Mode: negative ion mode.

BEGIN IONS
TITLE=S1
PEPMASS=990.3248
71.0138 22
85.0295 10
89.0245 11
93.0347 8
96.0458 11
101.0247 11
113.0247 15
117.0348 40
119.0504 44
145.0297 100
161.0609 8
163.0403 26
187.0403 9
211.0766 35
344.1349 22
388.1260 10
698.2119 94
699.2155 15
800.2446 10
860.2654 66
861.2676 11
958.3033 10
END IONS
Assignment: Low-mass fragments fit 113.0247 C5H5O3-, 101.0247 C4H5O3-, 96.0458 C5H6NO-, 93.0347 C6H5O-, 89.0245 C3H5O3-, 85.0295 C4H5O2-, 71.0138 C3H3O2-. Often a marker: 113.0247 (hexuronic acid or hexose fragment); isomers are possible. Collision energy 27.5.

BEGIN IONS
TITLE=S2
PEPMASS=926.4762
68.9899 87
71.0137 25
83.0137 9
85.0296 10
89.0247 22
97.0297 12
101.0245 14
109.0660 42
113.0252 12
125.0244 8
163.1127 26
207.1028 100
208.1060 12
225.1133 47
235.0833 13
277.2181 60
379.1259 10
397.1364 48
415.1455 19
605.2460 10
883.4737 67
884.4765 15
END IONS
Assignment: Losses from the precursor: HNCO to 883.4737. Low-mass fragments fit 125.0244 C6H5O3-, 113.0252 C5H5O3-, 109.0660 C7H9O-, 101.0245 C4H5O3-, 97.0297 C5H5O2-, 89.0247 C3H5O3-, 85.0296 C4H5O2-, 83.0137 C4H3O2-, 71.0137 C3H3O2-. Often a marker: 89.0247 (lactate); isomers are possible. Collision energy 27.5.

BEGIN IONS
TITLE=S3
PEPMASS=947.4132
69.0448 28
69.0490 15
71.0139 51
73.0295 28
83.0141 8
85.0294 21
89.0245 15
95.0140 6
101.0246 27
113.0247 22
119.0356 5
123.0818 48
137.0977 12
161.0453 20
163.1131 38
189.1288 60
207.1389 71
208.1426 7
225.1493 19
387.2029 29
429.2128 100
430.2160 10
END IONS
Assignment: Best ion formula, uncertain: C44H67O22-. Estimated probability 0.81. Collision energy 27.5.
Peak formulas, by exact mass: 429.2128 C21H33O9-; 387.2029 C19H31O8-; 225.1493 C13H21O3-; 207.1389 C13H19O2-; 189.1288 C13H17O-; 163.1131 C11H15O-; 161.0453 C6H9O5-; 137.0977 C9H13O-; 123.0818 C8H11O-; 119.0356 C4H7O4-; 113.0247 C5H5O3-; 101.0246 C4H5O3-; 95.0140 C5H3O2-; 89.0245 C3H5O3-; 85.0294 C4H5O2-; 83.0141 C4H3O2-; 73.0295 C3H5O2-; 71.0139 C3H3O2-

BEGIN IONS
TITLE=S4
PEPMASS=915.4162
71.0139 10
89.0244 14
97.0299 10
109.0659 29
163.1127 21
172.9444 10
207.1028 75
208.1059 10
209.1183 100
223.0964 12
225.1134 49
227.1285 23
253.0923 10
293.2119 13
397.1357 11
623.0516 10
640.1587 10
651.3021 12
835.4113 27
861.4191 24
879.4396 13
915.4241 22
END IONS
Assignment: Losses from the precursor: HCl to 879.4396. Low-mass fragments fit 109.0659 C7H9O-, 97.0299 C5H5O2-, 89.0244 C3H5O3-, 71.0139 C3H3O2-. Collision energy 27.5.

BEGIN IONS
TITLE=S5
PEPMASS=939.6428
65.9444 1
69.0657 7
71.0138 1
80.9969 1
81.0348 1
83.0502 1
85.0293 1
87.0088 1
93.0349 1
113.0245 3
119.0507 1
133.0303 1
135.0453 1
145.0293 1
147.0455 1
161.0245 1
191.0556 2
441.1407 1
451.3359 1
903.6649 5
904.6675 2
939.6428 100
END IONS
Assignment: Low-mass fragments fit 113.0245 C5H5O3-, 93.0349 C6H5O-, 87.0088 C3H3O3-, 85.0293 C4H5O2-, 83.0502 C5H7O-, 81.0348 C5H5O-, 71.0138 C3H3O2-. Often a marker: 113.0245 (hexuronic acid or hexose fragment), 93.0349 (phenolate); isomers are possible. Collision energy 27.5.

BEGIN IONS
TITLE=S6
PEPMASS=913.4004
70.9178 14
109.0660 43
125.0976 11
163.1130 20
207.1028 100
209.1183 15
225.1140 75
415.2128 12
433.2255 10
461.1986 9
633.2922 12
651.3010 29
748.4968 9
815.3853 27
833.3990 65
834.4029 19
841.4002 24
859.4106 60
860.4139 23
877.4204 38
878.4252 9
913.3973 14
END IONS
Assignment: Low-mass fragments fit 163.1130 C11H15O-, 125.0976 C8H13O-, 109.0660 C7H9O-. Collision energy 27.5.

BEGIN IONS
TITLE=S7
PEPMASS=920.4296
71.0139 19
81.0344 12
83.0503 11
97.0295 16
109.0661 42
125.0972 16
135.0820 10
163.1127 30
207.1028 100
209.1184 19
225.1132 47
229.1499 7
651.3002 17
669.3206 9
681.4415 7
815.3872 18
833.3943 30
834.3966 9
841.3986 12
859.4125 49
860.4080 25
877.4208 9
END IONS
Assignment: Low-mass fragments fit 135.0820 C9H11O-, 125.0972 C8H13O-, 109.0661 C7H9O-, 97.0295 C5H5O2-, 83.0503 C5H7O-, 81.0344 C5H5O-, 71.0139 C3H3O2-. Collision energy 27.5.

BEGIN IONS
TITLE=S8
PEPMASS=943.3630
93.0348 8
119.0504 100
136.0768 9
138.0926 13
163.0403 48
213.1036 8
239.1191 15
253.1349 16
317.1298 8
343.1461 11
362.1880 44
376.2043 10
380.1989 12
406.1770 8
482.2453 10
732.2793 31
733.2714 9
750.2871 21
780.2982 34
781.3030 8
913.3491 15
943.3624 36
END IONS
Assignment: Low-mass fragments fit 138.0926 C8H12NO-, 136.0768 C8H10NO-, 93.0348 C6H5O-. Collision energy 27.5.

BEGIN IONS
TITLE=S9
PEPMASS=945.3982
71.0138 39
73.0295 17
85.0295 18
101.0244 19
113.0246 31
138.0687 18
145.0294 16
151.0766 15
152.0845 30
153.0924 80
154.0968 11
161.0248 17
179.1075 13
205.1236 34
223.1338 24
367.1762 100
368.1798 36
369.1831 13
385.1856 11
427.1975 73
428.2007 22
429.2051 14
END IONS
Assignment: Low-mass fragments fit 113.0246 C5H5O3-, 101.0244 C4H5O3-, 85.0295 C4H5O2-, 73.0295 C3H5O2-, 71.0138 C3H3O2-. Often a marker: 113.0246 (hexuronic acid or hexose fragment); isomers are possible. Collision energy 27.5.

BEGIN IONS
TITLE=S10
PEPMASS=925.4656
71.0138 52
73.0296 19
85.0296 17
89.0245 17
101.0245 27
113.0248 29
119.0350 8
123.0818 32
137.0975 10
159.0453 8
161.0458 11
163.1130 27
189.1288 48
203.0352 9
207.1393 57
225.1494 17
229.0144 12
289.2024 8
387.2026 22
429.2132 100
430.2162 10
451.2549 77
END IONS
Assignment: Low-mass fragments fit 163.1130 C11H15O-, 161.0458 C6H9O5-, 137.0975 C9H13O-, 123.0818 C8H11O-, 113.0248 C5H5O3-, 101.0245 C4H5O3-, 89.0245 C3H5O3-, 85.0296 C4H5O2-, 73.0296 C3H5O2-, 71.0138 C3H3O2-. Often a marker: 113.0248 (hexuronic acid or hexose fragment), 89.0245 (lactate); isomers are possible. Collision energy 27.5.

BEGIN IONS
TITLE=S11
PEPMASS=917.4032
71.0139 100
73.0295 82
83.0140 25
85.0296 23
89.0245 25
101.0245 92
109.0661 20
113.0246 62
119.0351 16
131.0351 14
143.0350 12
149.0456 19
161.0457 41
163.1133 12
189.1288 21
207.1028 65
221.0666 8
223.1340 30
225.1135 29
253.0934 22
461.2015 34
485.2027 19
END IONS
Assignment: Best ion formula, uncertain: C43H65O21-. Estimated probability 0.89. Collision energy 27.5.
Peak formulas, by exact mass: 485.2027 C23H33O11-; 253.0934 C9H17O8-; 225.1135 C12H17O4-; 223.1340 C13H19O3-; 221.0666 C8H13O7-; 207.1028 C12H15O3-; 189.1288 C13H17O-; 163.1133 C11H15O-; 161.0457 C6H9O5-; 149.0456 C5H9O5-; 143.0350 C6H7O4-; 131.0351 C5H7O4-; 119.0351 C4H7O4-; 113.0246 C5H5O3-; 109.0661 C7H9O-; 101.0245 C4H5O3-; 89.0245 C3H5O3-; 85.0296 C4H5O2-; 83.0140 C4H3O2-; 73.0295 C3H5O2-; 71.0139 C3H3O2-

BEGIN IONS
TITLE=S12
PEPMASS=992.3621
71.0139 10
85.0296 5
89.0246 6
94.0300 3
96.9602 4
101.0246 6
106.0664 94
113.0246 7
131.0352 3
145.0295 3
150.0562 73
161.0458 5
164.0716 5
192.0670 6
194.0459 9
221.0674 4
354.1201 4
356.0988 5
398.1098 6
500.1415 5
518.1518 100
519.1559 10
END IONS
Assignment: Low-mass fragments fit 113.0246 C5H5O3-, 106.0664 C7H8N-, 101.0246 C4H5O3-, 89.0246 C3H5O3-, 71.0139 C3H3O2-. Collision energy 27.5.

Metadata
Source given for the study: Lygodium japonicum
Mass spectrometer: Q Exactive
Title: Reference metabolome of Lygodium japonicum, several tissues, redundant spectra removed
